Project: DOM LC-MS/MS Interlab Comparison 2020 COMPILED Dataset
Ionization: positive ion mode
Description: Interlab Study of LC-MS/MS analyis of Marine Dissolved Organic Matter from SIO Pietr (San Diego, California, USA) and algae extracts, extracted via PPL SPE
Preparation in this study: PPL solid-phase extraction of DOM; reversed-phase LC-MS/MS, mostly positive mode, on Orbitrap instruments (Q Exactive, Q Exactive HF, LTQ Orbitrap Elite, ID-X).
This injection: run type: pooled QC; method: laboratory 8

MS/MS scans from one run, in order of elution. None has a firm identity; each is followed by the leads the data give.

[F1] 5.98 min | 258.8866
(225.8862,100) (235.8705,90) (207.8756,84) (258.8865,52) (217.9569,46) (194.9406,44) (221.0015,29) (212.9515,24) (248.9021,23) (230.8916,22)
Likely iron adduct ion: Fe2C4H5NO5+. (p = 0.76)

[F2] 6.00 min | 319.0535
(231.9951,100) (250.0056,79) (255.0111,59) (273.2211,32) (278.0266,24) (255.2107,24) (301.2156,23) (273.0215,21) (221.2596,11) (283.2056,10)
No formula scored well. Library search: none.

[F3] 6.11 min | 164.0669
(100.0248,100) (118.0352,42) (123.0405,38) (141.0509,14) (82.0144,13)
Likely magnesium adduct ion: MgC6H10N3O+. (p = 0.56)

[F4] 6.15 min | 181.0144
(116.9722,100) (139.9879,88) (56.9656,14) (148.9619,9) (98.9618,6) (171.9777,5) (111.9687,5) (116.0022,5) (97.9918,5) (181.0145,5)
Reads as inorganic or metal-containing ion. (p = 0.80)

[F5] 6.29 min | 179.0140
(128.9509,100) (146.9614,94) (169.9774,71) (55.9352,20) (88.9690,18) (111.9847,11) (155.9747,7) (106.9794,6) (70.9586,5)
Reads as inorganic or metal-containing ion. (p = 0.80)

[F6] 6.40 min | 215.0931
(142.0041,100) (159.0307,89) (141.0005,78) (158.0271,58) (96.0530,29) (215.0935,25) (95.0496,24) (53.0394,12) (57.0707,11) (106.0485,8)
Losses from the precursor: C4H8 to 159.0307, C6H10O5 to 53.0394. No formula scored well. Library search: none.

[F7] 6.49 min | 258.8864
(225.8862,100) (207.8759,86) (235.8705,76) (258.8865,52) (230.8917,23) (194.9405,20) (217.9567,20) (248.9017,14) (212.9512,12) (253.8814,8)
Likely iron adduct ion: Fe2C4H5NO5+. (p = 0.76)

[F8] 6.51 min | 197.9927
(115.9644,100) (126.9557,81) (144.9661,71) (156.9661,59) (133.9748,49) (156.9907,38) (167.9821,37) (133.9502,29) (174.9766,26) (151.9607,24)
Reads as inorganic or metal-containing ion. (p = 0.80)

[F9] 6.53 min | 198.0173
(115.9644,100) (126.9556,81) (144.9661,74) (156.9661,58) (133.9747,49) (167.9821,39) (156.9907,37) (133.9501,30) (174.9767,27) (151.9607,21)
Reads as inorganic or metal-containing ion. (p = 0.80)

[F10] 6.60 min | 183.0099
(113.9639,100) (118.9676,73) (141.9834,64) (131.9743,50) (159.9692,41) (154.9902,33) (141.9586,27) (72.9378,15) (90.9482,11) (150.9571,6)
Reads as inorganic or metal-containing ion. (p = 0.80)

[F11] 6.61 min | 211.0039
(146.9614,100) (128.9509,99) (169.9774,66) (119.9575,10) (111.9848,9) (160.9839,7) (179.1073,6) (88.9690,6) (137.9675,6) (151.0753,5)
Reads as inorganic or metal-containing ion. (p = 0.80)

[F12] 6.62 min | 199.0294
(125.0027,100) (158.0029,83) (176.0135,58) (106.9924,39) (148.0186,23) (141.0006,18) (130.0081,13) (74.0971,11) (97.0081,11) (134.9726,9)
No formula scored well. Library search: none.

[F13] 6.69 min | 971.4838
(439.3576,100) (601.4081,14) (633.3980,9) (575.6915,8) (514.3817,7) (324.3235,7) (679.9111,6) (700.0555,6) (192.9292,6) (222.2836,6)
Tentatively CC1(C(=O)OC2OC(CO)C(O)C(O)C2O)CCC2(C)CCC3(C)C(=CCC4C5(C)CCC(OC6OC(C(=O)O)C(O)C(O)C6OC6OC(C(=O)O)C(O)C(O)C6O)C(C)(C)C5CCC43C)C2C1 or a related isomer (C48H74O20, [M+H]+). Likely class: Prenol lipids. (p = 0.52).
Fragment ions: m/z 439.3576 C30H47O2+

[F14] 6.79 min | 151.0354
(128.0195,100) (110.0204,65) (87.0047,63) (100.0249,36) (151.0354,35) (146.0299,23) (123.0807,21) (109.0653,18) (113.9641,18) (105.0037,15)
Likely magnesium adduct ion: MgC5H7N2O2+. This scan alone may not settle the call. (p = 0.77)

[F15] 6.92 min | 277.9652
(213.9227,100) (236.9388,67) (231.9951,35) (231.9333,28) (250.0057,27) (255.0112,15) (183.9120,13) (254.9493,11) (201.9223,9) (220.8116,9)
Reads as inorganic or metal-containing ion. (p = 0.80)

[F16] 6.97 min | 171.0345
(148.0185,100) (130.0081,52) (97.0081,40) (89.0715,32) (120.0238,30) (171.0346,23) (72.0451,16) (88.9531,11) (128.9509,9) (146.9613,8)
No formula scored well. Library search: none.

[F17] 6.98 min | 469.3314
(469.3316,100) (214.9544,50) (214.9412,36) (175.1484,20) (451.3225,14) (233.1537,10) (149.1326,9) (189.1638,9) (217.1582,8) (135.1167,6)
Ion C30H45O4+, likely [M+H]+ of C30H44O4; structure open. (p = 0.76).
Fragment ions: m/z 135.1167 C10H15+; m/z 149.1326 C11H17+; m/z 175.1484 C13H19+; m/z 189.1638 C14H21+; m/z 217.1582 C15H21O+; m/z 233.1537 C15H21O2+; m/z 451.3225 C30H43O3+ (H2O lost); m/z 469.3316 precursor
Structure candidates for C30H44O4 [M+H]+, most likely first: 0.33 3-oxoglycyrrhetinic acid, CC1(C(=O)O)CCC2(C)CCC3(C)C(=CC(=O)C4C5(C)CCC(=O)C(C)(C)C5CCC43C)C2C1; 0.06 Glabrolide, CC12CC(OC1=O)C1(C)CCC3(C)C(=CC(=O)C4C5(C)CCC(O)C(C)(C)C5CCC43C)C1C2; 0.06 Isoglabrolide, CC12CCC3(C)CCC4(C)C(=CC(=O)C5C6(C)CCC(O)C(C)(C)C6CCC54C)C3(C1)OC2=O; 0.04 CC1CCC2(C)CCC3(C)C(=CC(=O)C4C5(C)C(O)C=CC(C)(C(=O)O)C5CCC43C)C2C1C; 0.03 CC1(C(=O)O)CCC2(C)CCC3(C)C(=CC(=O)C4C5(C)CC6OC6C(C)(C)C5CCC43C)C2C1; 0.48 something else

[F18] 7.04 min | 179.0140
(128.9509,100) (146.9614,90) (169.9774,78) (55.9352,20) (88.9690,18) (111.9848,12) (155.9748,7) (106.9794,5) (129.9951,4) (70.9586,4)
Reads as inorganic or metal-containing ion. (p = 0.80)

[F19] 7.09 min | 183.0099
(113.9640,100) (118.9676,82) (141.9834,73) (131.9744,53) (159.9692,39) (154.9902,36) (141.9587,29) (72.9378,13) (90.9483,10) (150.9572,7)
Reads as inorganic or metal-containing ion. (p = 0.80)

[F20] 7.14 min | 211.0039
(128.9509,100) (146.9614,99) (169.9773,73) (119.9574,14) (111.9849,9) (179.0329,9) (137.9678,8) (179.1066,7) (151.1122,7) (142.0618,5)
Reads as inorganic or metal-containing ion. (p = 0.80)

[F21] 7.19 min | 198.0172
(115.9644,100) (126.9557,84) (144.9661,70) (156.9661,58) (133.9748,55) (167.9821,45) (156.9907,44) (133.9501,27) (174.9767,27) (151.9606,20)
Reads as inorganic or metal-containing ion. (p = 0.80)

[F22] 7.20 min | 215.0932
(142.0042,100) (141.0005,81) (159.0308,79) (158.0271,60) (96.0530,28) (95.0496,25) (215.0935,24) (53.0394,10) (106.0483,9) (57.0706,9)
Losses from the precursor: C4H8 to 159.0308. No formula scored well. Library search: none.

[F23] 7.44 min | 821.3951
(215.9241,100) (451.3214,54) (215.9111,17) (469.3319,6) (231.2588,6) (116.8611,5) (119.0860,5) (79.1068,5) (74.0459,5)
Tentative composition C42H61O16+. Some main peaks are unassigned, so the spectrum may be mixed.

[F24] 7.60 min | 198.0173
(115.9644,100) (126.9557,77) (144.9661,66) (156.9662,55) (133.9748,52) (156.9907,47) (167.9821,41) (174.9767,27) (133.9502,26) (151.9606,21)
Reads as inorganic or metal-containing ion. (p = 0.80)

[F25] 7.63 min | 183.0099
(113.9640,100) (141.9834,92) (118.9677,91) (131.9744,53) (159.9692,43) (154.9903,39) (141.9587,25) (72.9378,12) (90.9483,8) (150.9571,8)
Reads as inorganic or metal-containing ion. (p = 0.80)

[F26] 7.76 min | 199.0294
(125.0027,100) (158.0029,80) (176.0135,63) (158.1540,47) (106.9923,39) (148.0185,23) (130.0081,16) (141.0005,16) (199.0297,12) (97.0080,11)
No formula scored well. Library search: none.

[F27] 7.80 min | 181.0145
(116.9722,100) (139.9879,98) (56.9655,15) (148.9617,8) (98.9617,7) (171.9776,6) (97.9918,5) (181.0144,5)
Reads as inorganic or metal-containing ion. (p = 0.80)

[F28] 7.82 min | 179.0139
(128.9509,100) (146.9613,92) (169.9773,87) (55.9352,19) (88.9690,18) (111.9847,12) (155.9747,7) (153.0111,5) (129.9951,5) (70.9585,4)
Reads as inorganic or metal-containing ion. (p = 0.80)

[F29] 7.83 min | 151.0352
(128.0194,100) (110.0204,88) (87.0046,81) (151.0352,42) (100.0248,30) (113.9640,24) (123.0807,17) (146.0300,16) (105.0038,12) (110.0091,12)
No formula scored well. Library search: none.

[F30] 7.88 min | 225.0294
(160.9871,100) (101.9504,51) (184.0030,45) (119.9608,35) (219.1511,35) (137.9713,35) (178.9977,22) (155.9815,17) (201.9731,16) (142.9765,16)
Reads as inorganic or metal-containing ion. (p = 0.80)
